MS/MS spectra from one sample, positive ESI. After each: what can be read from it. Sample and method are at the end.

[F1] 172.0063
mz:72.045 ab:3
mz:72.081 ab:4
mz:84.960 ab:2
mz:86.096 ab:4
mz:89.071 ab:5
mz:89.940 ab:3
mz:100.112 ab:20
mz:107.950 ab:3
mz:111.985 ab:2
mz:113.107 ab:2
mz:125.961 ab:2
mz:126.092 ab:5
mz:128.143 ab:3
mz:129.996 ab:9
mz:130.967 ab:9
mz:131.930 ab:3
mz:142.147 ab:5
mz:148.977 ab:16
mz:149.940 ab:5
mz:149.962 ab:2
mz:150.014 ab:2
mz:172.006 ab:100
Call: Ion formula probably C6H6NO3S+. The call may need more than this one scan. Observed at 98 s.

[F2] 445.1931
mz:70.065 ab:37 <C4H8N+>
mz:72.081 ab:38 <C4H10N+>
mz:84.044 ab:43 <C4H6NO+>
mz:84.081 ab:10 <C5H10N+>
mz:86.096 ab:39 <C5H12N+>
mz:91.888 ab:7
mz:101.071 ab:9 <C4H9N2O+>
mz:102.055 ab:59 <C4H8NO2+>
mz:129.103 ab:8 <C6H13N2O+>
mz:130.050 ab:70 <C5H8NO3+>
mz:142.087 ab:11 <C7H12NO2+>
mz:147.077 ab:100 <C5H11N2O3+>
mz:173.129 ab:10 <C8H17N2O2+>
mz:187.145 ab:8 <C9H19N2O2+>
mz:197.129 ab:6 <C10H17N2O2+>
mz:215.139 ab:7 <C10H19N2O3+>
mz:223.072 ab:5 <C10H11N2O4+>
mz:233.113 ab:11 <C9H17N2O5+>
mz:241.082 ab:11 <C10H13N2O5+>
mz:244.129 ab:23 <C10H18N3O4+>
mz:245.133 ab:6
mz:258.109 ab:10 <C10H16N3O5+>
Call: Ion formula probably C18H29N4O9+. (p = 0.59). Observed at 98 s.

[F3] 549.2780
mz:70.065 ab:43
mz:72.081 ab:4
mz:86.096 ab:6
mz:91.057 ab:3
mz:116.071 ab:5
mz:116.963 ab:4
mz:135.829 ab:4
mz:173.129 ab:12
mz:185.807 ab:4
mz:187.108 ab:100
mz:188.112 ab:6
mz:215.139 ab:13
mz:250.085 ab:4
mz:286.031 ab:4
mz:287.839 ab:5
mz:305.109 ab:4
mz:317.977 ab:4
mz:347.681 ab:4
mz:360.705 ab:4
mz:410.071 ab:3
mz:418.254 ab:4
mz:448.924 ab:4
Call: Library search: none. Formula: undetermined. Fragments with one fitting formula: 173.129 C8H17N2O2+, 86.096 C5H12N+, 70.065 C4H8N+. Observed at 99 s.

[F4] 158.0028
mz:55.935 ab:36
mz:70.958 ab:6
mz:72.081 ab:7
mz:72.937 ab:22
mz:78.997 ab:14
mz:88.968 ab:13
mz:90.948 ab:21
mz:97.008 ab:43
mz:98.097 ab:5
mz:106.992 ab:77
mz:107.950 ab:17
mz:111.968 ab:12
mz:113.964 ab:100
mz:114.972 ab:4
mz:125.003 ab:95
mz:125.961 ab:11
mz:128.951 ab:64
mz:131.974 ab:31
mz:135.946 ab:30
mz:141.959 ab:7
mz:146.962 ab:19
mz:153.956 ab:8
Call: Likely inorganic or metal-containing ion. A better scan would help confirm this. (p = 0.78). Observed at 99 s.

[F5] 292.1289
mz:60.045 ab:17 <C2H6NO+>
mz:70.029 ab:3
mz:70.065 ab:14 <C4H8N+>
mz:84.045 ab:4
mz:84.081 ab:7 <C5H10N+>
mz:86.097 ab:11 <C5H12N+>
mz:115.050 ab:10 <C4H7N2O2+>
mz:129.102 ab:5 <C6H13N2O+>
mz:130.065 ab:8 <C9H8N+>
mz:132.081 ab:10 <C9H10N+>
mz:144.081 ab:3
mz:146.060 ab:13 <C9H8NO+>
mz:159.092 ab:6 <C10H11N2+>
mz:182.082 ab:3
mz:187.087 ab:4
mz:188.071 ab:100 <C11H10NO2+>
mz:189.074 ab:11
mz:205.097 ab:42 <C11H13N2O2+ loss of C3H5NO2>
mz:206.101 ab:7
mz:245.092 ab:3
mz:246.124 ab:10 <C13H16N3O2+ loss of CH2O2>
mz:292.129 ab:20 <C14H18N3O4+ (precursor)>
Call: [M+H]+ of C14H17N3O4; probably NC(CO)C(=O)NC(Cc1c[nH]c2ccccc12)C(=O)O or a near isomer. Class: Carboxylic acids and derivatives. (p = 0.73). Observed at 99 s.
Ranked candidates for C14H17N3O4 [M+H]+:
NC(CO)C(=O)NC(Cc1c[nH]c2ccccc12)C(=O)O 0.73
not listed 0.27

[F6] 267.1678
mz:53.914 ab:3
mz:59.075 ab:4
mz:70.065 ab:16 <C4H8N+>
mz:72.081 ab:6 <C4H10N+>
mz:74.060 ab:7 <C3H8NO+>
mz:84.081 ab:7 <C5H10N+>
mz:86.096 ab:12 <C5H12N+>
mz:110.071 ab:44
mz:120.081 ab:10 <C8H10N+>
mz:129.102 ab:6 <C6H13N2O+>
mz:131.969 ab:4
mz:136.062 ab:21
mz:154.084 ab:25 <C6H13NNaO2+>
mz:156.077 ab:26
mz:159.065 ab:4
mz:166.086 ab:8 <C9H12NO2+>
mz:221.165 ab:9
mz:222.123 ab:7
mz:249.160 ab:6
mz:267.168 ab:100 <C12H24N2NaO3+ (precursor)>
Call: Ion formula probably C12H24N2NaO3+. Class: Carboxylic acids and derivatives. (p = 0.54). Observed at 99 s.
Ranked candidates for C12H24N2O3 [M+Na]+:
Leucylleucine, CC(C)CC(N)C(=O)NC(CC(C)C)C(=O)O 0.21
not listed 0.79

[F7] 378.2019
mz:68.998 ab:2
mz:70.065 ab:23 <C4H8N+>
mz:72.081 ab:21 <C4H10N+>
mz:84.081 ab:3
mz:86.096 ab:4 <C5H12N+>
mz:91.890 ab:5
mz:95.066 ab:2
mz:102.055 ab:3
mz:116.071 ab:100 <C5H10NO2+>
mz:117.074 ab:3
mz:129.102 ab:2
mz:136.076 ab:79 <C8H10NO+>
mz:137.079 ab:5
mz:169.134 ab:3
mz:190.123 ab:3
mz:235.144 ab:51 <C13H19N2O2+>
mz:236.148 ab:5
mz:253.999 ab:2
mz:263.139 ab:13 <C14H19N2O3+>
mz:264.143 ab:2
Call: Tentatively Tyr-Val-Pro, CC(C)C(NC(=O)C(N)Cc1ccc(O)cc1)C(=O)N1CCCC1C(=O)O or a related isomer (C19H27N3O5, [M+H]+). Class: Carboxylic acids and derivatives. (p = 0.52). Observed at 99 s.
Ranked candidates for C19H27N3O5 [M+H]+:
Val-Tyr-Pro, CC(C)C(N)C(=O)NC(Cc1ccc(O)cc1)C(=O)N1CCCC1C(=O)O 0.27
Tyr-Val-Pro, CC(C)C(NC(=O)C(N)Cc1ccc(O)cc1)C(=O)N1CCCC1C(=O)O 0.20
not listed 0.53

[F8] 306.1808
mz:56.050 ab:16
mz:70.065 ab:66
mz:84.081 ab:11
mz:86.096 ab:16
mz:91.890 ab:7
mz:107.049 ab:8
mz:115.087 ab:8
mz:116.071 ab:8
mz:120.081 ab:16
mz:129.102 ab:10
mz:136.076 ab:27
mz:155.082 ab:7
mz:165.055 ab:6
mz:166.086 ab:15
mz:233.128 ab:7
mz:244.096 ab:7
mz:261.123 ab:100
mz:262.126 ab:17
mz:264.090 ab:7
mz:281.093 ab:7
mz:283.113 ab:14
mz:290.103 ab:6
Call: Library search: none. Formula candidates: C16H24N3O3+ (76% of fragment height). Assuming C16H24N3O3+: assigned ions: 261.123 C14H17N2O3+, 233.128 C13H17N2O2+, 166.086 C9H12NO2+, 165.055 C9H9O3+, 155.082 C7H11N2O2+, 136.076 C8H10NO+, 129.102 C6H13N2O+, 120.081 C8H10N+, 116.071 C5H10NO2+, 115.087 C5H11N2O+, 107.049 C7H7O+, 86.096 C5H12N+, 84.081 C5H10N+, 70.065 C4H8N+, 56.050 C3H6N+. Losses from the precursor: C2H7N to 261.123. Observed at 101 s.

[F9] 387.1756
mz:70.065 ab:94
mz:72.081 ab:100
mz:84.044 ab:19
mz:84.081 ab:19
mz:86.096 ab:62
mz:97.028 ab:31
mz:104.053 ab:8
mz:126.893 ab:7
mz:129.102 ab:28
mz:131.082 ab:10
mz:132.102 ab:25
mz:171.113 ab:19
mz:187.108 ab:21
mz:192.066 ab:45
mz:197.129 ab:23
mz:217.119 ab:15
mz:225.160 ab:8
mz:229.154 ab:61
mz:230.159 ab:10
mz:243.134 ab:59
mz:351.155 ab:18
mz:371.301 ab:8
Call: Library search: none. Formula candidates: C17H27N2O8+ (95% of fragment height). Losses from the precursor: 2 H2O to 351.155. Fragments with one fitting formula: 171.113 C8H15N2O2+, 132.102 C6H14NO2+, 131.082 C5H11N2O2+, 129.102 C6H13N2O+, 97.028 C5H5O2+, 86.096 C5H12N+, 84.081 C5H10N+, 84.044 C4H6NO+, 72.081 C4H10N+, 70.065 C4H8N+. Observed at 101 s.

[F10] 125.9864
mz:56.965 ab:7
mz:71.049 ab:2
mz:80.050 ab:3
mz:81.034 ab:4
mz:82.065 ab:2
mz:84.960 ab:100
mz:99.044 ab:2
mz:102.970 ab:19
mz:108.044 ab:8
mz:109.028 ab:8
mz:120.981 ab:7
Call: Probably not a sample metabolite as such: calcium adduct ion, CaC3H4NO2+. (p = 0.65). Observed at 103 s.

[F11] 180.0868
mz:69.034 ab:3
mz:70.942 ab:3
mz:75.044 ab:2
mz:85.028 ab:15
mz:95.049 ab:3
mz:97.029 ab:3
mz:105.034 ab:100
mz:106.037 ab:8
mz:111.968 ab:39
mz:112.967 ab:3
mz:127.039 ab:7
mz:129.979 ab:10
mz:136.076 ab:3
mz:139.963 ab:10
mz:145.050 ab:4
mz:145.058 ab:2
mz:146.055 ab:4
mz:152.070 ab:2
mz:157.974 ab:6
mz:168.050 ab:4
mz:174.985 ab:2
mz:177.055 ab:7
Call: Ion formula probably C6H14NO5+. A better scan would help confirm this. Some main peaks are unassigned, so the spectrum may be mixed. Observed at 104 s.

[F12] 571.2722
mz:55.055 ab:4
mz:70.065 ab:43 <C4H8N+>
mz:72.081 ab:57 <C4H10N+>
mz:73.084 ab:2
mz:74.060 ab:7 <C3H8NO+>
mz:185.056 ab:6 <C7H9N2O4+>
mz:187.108 ab:100 <C8H15N2O3+>
mz:188.112 ab:9
mz:240.098 ab:5 <C10H14N3O4+>
mz:258.109 ab:3
mz:268.093 ab:22 <C11H14N3O5+>
mz:269.096 ab:4
mz:286.103 ab:12 <C11H16N3O6+>
mz:339.166 ab:3
mz:367.161 ab:8
Call: Ion formula probably C24H39N6O10+. (p = 0.64). Observed at 105 s.

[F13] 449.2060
mz:56.050 ab:19 <C3H6N+>
mz:70.065 ab:16 <C4H8N+>
mz:72.081 ab:12 <C4H10N+>
mz:74.060 ab:8 <C3H8NO+>
mz:84.081 ab:6 <C5H10N+>
mz:86.096 ab:10 <C5H12N+>
mz:104.053 ab:100 <C4H10NS+>
mz:110.071 ab:7 <C5H8N3+>
mz:116.071 ab:54 <C5H10NO2+>
mz:130.086 ab:12 <C6H12NO2+>
mz:141.066 ab:11 <C6H9N2O2+>
mz:157.096 ab:7 <C7H13N2O2+>
mz:175.108 ab:17 <C7H15N2O3+>
mz:178.973 ab:4
mz:185.092 ab:43 <C8H13N2O3+>
mz:185.129 ab:7 <C9H17N2O2+>
mz:203.103 ab:20 <C8H15N2O4+>
mz:217.148 ab:4 <C9H21N4S+>
mz:247.111 ab:21 <C10H19N2O3S+>
mz:316.132 ab:16 <C13H22N3O4S+>
mz:327.716 ab:5
mz:393.246 ab:5
Call: Tentatively CSCCC(NC(=O)C(NC(=O)C(N)C(C)O)C(C)O)C(=O)N1CCCC1C(=O)O or a related isomer (C18H32N4O7S, [M+H]+). Class: Carboxylic acids and derivatives. (p = 0.54). Observed at 105 s.
Ranked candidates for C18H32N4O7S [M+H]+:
CSCCC(NC(=O)C(NC(=O)C(N)C(C)O)C(C)O)C(=O)N1CCCC1C(=O)O 0.54
not listed 0.46

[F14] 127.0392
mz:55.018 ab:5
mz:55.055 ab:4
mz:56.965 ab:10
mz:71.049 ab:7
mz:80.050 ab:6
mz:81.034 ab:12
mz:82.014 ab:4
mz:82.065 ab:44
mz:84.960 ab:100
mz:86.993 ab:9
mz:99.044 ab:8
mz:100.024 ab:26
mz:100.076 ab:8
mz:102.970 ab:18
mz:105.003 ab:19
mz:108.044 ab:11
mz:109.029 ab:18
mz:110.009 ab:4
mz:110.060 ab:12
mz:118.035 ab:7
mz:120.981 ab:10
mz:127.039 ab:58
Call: Ion formula probably C6H7O3+. This ion alone may not settle the call. Some main peaks are unassigned, so the spectrum may be mixed. Observed at 108 s.

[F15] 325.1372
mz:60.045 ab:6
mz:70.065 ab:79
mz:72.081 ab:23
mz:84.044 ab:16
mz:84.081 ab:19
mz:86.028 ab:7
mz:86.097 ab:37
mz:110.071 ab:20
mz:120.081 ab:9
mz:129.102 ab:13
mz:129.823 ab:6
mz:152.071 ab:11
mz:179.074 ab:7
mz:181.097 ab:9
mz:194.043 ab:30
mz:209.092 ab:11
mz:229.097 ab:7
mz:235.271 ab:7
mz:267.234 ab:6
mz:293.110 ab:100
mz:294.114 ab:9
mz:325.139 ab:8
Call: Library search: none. Formula: undetermined. Losses from the precursor: CH4O to 293.110. Fragments with one fitting formula: 152.071 C8H10NO2+, 129.102 C6H13N2O+, 120.081 C8H10N+, 110.071 C5H8N3+, 86.097 C5H12N+, 84.081 C5H10N+, 84.044 C4H6NO+, 72.081 C4H10N+, 70.065 C4H8N+, 60.045 C2H6NO+. Observed at 110 s.

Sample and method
Instrument: Q Exactive
Sample metadata: run type: blank
Data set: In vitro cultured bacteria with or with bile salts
